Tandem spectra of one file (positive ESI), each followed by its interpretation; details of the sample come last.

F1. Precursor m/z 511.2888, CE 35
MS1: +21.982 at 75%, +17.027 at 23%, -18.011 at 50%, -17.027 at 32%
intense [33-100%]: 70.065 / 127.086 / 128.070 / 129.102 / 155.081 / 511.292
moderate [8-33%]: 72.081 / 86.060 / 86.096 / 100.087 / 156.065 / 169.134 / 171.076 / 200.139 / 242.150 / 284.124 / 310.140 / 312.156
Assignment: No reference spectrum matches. No formula scored well. Fragments with one fitting formula: 171.076 C7H11N2O3+, 169.134 C9H17N2O+, 156.065 C7H10NO3+, 155.081 C7H11N2O2+, 129.102 C6H13N2O+, 128.070 C6H10NO2+, 127.086 C6H11N2O+, 100.087 C4H10N3+, 86.096 C5H12N+, 86.060 C4H8NO+, 72.081 C4H10N+, 70.065 C4H8N+. Often a marker: 86.096 (leucine or isoleucine immonium), 70.065 (proline immonium); isomers are possible. Retention time: 102 s.

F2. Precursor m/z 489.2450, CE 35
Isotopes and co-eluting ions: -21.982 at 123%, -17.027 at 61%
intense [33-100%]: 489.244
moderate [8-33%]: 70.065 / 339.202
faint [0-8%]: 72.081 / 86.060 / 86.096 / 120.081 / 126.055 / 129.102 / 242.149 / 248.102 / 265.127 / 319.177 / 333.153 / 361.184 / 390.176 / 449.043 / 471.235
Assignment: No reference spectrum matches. No formula scored well. Neutral losses: H2O to 471.235. Fragments with one fitting formula: 129.102 C6H13N2O+, 126.055 C6H8NO2+, 120.081 C8H10N+, 86.096 C5H12N+, 86.060 C4H8NO+, 72.081 C4H10N+, 70.065 C4H8N+. Often a marker: 120.081 (phenylalanine immonium), 86.096 (leucine or isoleucine immonium), 70.065 (proline immonium); isomers are possible. Retention time: 102 s.

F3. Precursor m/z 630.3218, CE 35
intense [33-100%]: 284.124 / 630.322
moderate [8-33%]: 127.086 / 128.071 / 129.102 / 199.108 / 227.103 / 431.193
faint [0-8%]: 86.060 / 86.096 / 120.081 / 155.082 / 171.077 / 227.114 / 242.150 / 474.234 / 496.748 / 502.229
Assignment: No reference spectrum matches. No formula scored well. Fragments with one fitting formula: 171.077 C7H11N2O3+, 129.102 C6H13N2O+, 128.071 C6H10NO2+, 127.086 C6H11N2O+, 120.081 C8H10N+, 86.096 C5H12N+, 86.060 C4H8NO+. Often a marker: 120.081 (phenylalanine immonium), 86.096 (leucine or isoleucine immonium); isomers are possible. Retention time: 104 s.

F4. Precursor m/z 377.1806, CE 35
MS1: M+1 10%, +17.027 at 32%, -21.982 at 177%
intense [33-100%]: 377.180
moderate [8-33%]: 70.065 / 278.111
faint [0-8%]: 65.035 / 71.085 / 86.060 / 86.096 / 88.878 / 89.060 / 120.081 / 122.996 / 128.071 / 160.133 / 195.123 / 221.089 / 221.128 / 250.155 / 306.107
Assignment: Best ion formula, uncertain: C16H26N4NaO5+. This scan alone may not settle the call. Retention time: 104 s.
Peak formulas, by exact mass: m/z 70.065 C4H8N+ | m/z 71.085 C5H11+ | m/z 86.060 C4H8NO+ | m/z 86.096 C5H12N+ | m/z 89.060 C4H9O2+ | m/z 120.081 C8H10N+ | m/z 128.071 C6H10NO2+ | m/z 160.133 C8H18NO2+ | m/z 195.123 C8H19O5+ | m/z 221.089 C9H14N2NaO3+ | m/z 221.128 C12H17N2O2+ | m/z 250.155 C13H20N3O2+ | m/z 278.111 C11H17N3NaO4+ | m/z 306.107 C12H17N3NaO5+ | m/z 377.180 C16H26N4NaO5+ (precursor)

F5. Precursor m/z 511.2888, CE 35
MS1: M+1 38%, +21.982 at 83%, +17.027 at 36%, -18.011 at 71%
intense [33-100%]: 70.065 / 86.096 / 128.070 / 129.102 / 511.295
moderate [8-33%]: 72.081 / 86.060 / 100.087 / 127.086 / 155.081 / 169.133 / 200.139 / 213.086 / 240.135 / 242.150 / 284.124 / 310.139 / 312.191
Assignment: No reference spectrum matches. No formula scored well. Fragments with one fitting formula: 169.133 C9H17N2O+, 155.081 C7H11N2O2+, 129.102 C6H13N2O+, 128.070 C6H10NO2+, 127.086 C6H11N2O+, 100.087 C4H10N3+, 86.096 C5H12N+, 86.060 C4H8NO+, 72.081 C4H10N+, 70.065 C4H8N+. Often a marker: 86.096 (leucine or isoleucine immonium), 70.065 (proline immonium); isomers are possible. Retention time: 105 s.

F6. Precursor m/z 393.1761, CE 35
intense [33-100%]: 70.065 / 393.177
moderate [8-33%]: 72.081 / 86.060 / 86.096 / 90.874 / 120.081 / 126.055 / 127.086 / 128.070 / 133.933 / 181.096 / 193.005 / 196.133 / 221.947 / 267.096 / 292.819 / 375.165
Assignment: Best ion formula, uncertain: C18H25N4O6+. This scan alone may not settle the call. The spectrum may be mixed. Retention time: 105 s.
Peak formulas, by exact mass: m/z 70.065 C4H8N+ | m/z 72.081 C4H10N+ | m/z 86.060 C4H8NO+ | m/z 86.096 C5H12N+ | m/z 120.081 C8H10N+ | m/z 126.055 C6H8NO2+ | m/z 127.086 C6H11N2O+ | m/z 128.070 C6H10NO2+ | m/z 196.133 C11H18NO2+ | m/z 267.096 C12H15N2O5+ | m/z 375.165 C18H23N4O5+ | m/z 393.177 C18H25N4O6+ (precursor)

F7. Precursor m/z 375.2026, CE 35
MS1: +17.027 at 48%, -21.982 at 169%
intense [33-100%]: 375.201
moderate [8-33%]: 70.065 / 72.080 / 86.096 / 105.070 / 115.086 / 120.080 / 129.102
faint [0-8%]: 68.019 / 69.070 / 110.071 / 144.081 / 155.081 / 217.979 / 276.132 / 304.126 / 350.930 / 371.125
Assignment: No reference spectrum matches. No formula scored well. Fragments with one fitting formula: 155.081 C7H11N2O2+, 144.081 C10H10N+, 129.102 C6H13N2O+, 120.080 C8H10N+, 115.086 C5H11N2O+, 110.071 C5H8N3+, 105.070 C8H9+, 86.096 C5H12N+, 72.080 C4H10N+, 70.065 C4H8N+, 69.070 C5H9+. Often a marker: 120.080 (phenylalanine immonium), 110.071 (histidine immonium), 86.096 (leucine or isoleucine immonium); isomers are possible. Retention time: 106 s.

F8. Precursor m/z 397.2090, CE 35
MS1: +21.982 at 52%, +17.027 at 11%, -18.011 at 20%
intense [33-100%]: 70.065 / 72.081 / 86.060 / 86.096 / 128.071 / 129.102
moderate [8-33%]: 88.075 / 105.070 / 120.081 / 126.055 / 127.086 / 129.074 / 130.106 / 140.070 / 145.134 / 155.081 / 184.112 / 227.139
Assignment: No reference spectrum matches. No formula scored well. Fragments with one fitting formula: 155.081 C7H11N2O2+, 145.134 C7H17N2O+, 140.070 C7H10NO2+, 129.102 C6H13N2O+, 128.071 C6H10NO2+, 127.086 C6H11N2O+, 126.055 C6H8NO2+, 120.081 C8H10N+, 105.070 C8H9+, 88.075 C4H10NO+, 86.096 C5H12N+, 86.060 C4H8NO+, 72.081 C4H10N+, 70.065 C4H8N+. Often a marker: 86.096 (leucine or isoleucine immonium), 70.065 (proline immonium); isomers are possible. Retention time: 106 s.

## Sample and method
Organism: Homo sapiens
Acquired on: Obitrap ID-X Tribrid
Material: tibial bone
Clinical group: deceased body donor
Decomposition stage: Skeletonised
Time: 834 days post-mortem
Method: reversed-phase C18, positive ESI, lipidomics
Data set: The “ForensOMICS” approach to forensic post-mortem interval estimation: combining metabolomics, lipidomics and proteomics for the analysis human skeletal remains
